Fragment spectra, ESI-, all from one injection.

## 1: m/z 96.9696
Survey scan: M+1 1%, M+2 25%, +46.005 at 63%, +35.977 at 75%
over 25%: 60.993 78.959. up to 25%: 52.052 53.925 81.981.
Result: Precursor loses H2O to 78.959, HCl to 60.993. Tentative composition CH2ClO3-. A better scan would help confirm this. (p = 0.83). Retention time: 551 s. Energy setting: 35.
Ranked candidates: chloromethanetriol, OC(O)(O)Cl as [M-H]- 25%; Carbonic acid, O=C(O)O as [M+Cl]- 6%; not listed 69%

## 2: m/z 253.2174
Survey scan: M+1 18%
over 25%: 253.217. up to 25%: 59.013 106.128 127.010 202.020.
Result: Tentative composition C16H29O2-. Retention time: 552 s. Energy setting: 35.

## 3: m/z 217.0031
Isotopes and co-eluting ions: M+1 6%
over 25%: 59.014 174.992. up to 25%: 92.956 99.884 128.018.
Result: Precursor loses C2H2O to 174.992. Retention time: 552 s. Energy setting: 35.

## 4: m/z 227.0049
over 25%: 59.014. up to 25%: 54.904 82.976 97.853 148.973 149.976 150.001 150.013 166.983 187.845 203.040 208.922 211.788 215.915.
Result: No annotation. The spectrum may be mixed. Retention time: 553 s. Energy setting: 35.

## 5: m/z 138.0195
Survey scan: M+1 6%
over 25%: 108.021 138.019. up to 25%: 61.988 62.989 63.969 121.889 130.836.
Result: Composition C6H4NO3-; not identified further. Retention time: 553 s. Energy setting: 35.

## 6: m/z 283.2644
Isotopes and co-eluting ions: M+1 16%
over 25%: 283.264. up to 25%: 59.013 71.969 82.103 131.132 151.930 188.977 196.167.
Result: Composition C18H35O2-; not identified further. Retention time: 553 s. Energy setting: 35.

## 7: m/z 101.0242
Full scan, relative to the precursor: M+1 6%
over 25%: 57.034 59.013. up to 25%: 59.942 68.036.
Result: Precursor loses C2H2O to 59.013, CO2 to 57.034. Tentative composition C4H5O3-. (p = 0.64). Retention time: 553 s. Energy setting: 35.

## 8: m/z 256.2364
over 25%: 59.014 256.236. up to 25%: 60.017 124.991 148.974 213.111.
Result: Likely formula C16H32O2 ([M-H]-, ion C16H31O2-). The selected precursor is its M+1 isotope peak. (p = 0.73). Retention time: 553 s. Energy setting: 35.

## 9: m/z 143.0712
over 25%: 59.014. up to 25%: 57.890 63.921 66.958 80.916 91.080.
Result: Likely formula C7H12O3 ([M-H]-, ion C7H11O3-). (p = 0.70) The spectrum may be mixed. Retention time: 554 s. Energy setting: 35.

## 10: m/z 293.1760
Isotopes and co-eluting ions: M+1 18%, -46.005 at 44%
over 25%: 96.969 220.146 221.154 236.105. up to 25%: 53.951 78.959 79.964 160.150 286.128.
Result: Composition C17H25O4-; not identified further. A better scan would help confirm this. (p = 0.98). Retention time: 554 s. Energy setting: 35.

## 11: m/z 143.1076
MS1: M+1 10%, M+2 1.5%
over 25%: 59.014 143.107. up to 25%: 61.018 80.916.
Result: Likely formula C8H16O2 ([M-H]-, ion C8H15O2-). (p = 0.85). Retention time: 555 s. Energy setting: 35.
Ranked candidates for C8H16O2 [M-H]-: octanoate, CCCCCCCC(=O)O 27%; Hexyl acetate, CCCCCCOC(C)=O 6%; not listed 67%

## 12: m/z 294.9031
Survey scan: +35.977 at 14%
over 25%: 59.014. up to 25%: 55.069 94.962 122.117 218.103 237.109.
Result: Reads as salt cluster ion (C4H6O8ClK2-). A better scan would help confirm this. (p = 0.95). Retention time: 555 s. Energy setting: 35.

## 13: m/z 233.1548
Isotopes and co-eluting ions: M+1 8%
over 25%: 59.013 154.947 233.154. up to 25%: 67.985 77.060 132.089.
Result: Tentative composition C15H21O2-. Retention time: 556 s. Energy setting: 35.

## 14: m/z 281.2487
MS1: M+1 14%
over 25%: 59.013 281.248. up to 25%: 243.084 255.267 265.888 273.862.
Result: Tentative composition C18H33O2-. Retention time: 556 s. Energy setting: 35.

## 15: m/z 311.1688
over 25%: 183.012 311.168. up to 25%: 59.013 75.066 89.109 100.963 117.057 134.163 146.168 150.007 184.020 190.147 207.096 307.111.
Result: Tentative composition C17H27O3S-. A better scan would help confirm this. The spectrum may be mixed. Retention time: 556 s. Energy setting: 35.

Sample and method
Organism or sample type: Vibrio cholerae
Instrument: Thermo Fusion Orbitrap
Run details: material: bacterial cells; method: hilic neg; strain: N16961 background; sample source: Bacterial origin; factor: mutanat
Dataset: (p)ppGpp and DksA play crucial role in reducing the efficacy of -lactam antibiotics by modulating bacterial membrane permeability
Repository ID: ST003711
